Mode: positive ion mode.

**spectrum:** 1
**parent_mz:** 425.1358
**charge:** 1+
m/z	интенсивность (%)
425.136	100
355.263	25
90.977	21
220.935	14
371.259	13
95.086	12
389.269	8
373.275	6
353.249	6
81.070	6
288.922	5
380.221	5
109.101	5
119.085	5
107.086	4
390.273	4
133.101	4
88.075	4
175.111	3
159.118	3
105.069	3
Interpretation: Tentative composition C22H26KO6+. This ion alone may not settle the call. Retention 303 s.
